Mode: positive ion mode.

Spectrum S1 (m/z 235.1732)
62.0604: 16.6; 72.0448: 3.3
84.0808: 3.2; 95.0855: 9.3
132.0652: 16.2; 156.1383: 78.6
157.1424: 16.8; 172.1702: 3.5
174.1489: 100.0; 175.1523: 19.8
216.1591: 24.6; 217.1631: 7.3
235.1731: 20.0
Ion C11H24NO4+, likely [M+H]+ of C11H23NO4; structure open. What was isolated is the M+1 isotope of that ion. (p = 0.92). Elutes at 1.9 min.

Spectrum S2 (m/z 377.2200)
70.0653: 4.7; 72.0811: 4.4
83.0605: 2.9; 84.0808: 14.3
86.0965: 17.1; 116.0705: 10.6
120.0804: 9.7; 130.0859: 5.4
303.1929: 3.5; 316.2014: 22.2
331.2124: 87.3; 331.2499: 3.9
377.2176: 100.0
By mass alone: 120.0804 C8H10N+, 116.0705 C5H10NO2+, 86.0965 C5H12N+, 84.0808 C5H10N+, 72.0811 C4H10N+, 70.0653 C4H8N+. Commonly read as 86.0965 (leucine or isoleucine immonium), 84.0808 (lysine or pipecolate immonium), though other structures fit. Elutes at 2.8 min.

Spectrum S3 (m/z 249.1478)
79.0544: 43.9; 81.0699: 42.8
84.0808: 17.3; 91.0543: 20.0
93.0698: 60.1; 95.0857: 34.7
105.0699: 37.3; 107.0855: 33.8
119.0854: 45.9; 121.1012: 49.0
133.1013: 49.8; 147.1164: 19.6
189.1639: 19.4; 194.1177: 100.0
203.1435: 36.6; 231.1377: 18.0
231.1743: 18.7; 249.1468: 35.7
Mass differences fit H2O to 231.1377, CH2O2 to 203.1435. By mass alone: 147.1164 C11H15+, 133.1013 C10H13+, 121.1012 C9H13+, 119.0854 C9H11+, 107.0855 C8H11+, 105.0699 C8H9+, 95.0857 C7H11+, 93.0698 C7H9+, 91.0543 C7H7+, 84.0808 C5H10N+, 81.0699 C6H9+, 79.0544 C6H7+. Commonly read as 91.0543 (benzyl or tropylium), 84.0808 (lysine or pipecolate immonium), though other structures fit. Elutes at 3.9 min.

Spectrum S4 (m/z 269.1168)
67.0545: 9.1 = C5H7+; 81.0700: 26.6 = C6H9+
91.0540: 6.9 = C7H7+; 93.0699: 21.6 = C7H9+
95.0851: 6.6 = C7H11+; 107.0492: 8.0 = C7H7O+
110.0710: 7.0; 119.0853: 8.6 = C9H11+
121.0644: 10.4 = C8H9O+; 121.1013: 8.1 = C9H13+
131.0853: 7.2 = C10H11+; 145.1012: 6.5 = C11H13+
175.0753: 100.0 = C11H11O2+ (C6H6O lost); 185.1324: 11.0 = C14H17+ (C3O3 lost)
211.1480: 7.5; 251.1063: 59.3 = C17H15O2+ (H2O lost)
251.1421: 7.4; 269.1168: 81.3 = C17H17O3+ precursor
The ion is C17H17O3+. A better scan would help confirm this. (p = 0.97). Elutes at 4.1 min.

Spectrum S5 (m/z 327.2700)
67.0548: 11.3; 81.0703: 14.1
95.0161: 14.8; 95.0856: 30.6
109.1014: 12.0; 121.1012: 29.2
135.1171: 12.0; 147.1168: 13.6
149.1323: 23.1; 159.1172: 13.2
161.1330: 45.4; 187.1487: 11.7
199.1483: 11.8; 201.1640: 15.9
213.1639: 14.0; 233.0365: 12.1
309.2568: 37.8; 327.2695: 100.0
By mass alone: 161.1330 C12H17+, 159.1172 C12H15+, 149.1323 C11H17+, 147.1168 C11H15+, 135.1171 C10H15+, 121.1012 C9H13+, 109.1014 C8H13+, 95.0856 C7H11+, 81.0703 C6H9+, 67.0548 C5H7+. Elutes at 6.3 min.

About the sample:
Species: Mus musculus
Acquired on: Q Exactive
Latitude and longitude as deposited: 42.06 N, 87.67 W
Extract: methanol-water (1:1)
Strain: C57BL/6N
Treatment: MV
Material: stool
Method: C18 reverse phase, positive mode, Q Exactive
Time: pre sleep deprivation
Sleep: sleep deprivation
Study: ONR Primary - Stool
Tags: sleep, GNPS, ONR, Stool, Metabolomics
Accession: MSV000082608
